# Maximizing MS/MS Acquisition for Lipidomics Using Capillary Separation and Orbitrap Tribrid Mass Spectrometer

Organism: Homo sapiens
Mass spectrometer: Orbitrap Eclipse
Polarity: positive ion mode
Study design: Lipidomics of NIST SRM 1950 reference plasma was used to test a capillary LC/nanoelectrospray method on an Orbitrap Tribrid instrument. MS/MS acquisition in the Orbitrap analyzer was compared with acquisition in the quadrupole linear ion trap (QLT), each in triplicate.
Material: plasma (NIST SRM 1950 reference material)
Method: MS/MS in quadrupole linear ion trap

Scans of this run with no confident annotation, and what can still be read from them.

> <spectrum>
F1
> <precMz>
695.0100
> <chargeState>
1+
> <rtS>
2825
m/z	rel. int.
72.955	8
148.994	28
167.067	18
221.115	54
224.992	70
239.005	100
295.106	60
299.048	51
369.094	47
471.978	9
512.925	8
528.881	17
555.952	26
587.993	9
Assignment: Likely inorganic or metal-containing ion. This scan alone may not settle the call. (p = 0.77)

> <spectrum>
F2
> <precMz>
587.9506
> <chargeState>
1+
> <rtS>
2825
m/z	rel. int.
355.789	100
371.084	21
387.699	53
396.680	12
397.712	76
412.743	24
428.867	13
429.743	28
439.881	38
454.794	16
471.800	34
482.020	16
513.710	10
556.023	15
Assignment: Likely inorganic or metal-containing ion. (p = 0.65)

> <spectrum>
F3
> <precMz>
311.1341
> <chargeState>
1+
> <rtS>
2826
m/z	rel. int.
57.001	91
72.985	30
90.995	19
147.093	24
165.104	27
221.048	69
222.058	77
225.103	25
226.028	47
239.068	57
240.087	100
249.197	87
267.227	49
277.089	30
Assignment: Likely siloxane background ion. This scan alone may not settle the call. (p = 0.93)

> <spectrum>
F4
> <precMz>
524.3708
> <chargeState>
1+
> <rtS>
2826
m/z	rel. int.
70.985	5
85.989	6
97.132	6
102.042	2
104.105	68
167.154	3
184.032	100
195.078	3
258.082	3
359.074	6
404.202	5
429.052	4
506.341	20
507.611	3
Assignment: Composition C26H55NO7P+; not identified further.

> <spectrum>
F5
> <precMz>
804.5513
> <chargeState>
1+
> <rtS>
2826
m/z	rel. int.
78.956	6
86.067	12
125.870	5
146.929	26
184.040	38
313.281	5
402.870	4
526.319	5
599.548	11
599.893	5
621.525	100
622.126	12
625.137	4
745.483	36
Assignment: Ion formula probably C44H80NNaO8P+.

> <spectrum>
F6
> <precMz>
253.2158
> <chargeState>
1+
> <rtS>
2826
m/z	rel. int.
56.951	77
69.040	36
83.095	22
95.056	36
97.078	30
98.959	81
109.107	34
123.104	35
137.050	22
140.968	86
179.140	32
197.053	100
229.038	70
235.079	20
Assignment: Unassigned.

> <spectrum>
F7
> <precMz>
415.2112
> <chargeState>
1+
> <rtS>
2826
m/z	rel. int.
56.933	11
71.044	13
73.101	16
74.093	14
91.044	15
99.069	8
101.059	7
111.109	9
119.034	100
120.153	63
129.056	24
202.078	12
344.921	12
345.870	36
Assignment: Ion formula probably C24H31O6+. Some main peaks are unassigned, so the spectrum may be mixed.

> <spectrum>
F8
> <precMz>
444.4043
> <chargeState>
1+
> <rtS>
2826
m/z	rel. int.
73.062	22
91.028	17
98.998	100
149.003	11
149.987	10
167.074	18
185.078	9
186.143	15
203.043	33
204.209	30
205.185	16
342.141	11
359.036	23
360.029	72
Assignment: Composition C26H54NO4+; not identified further. This scan alone may not settle the call. Some main peaks are unassigned, so the spectrum may be mixed.
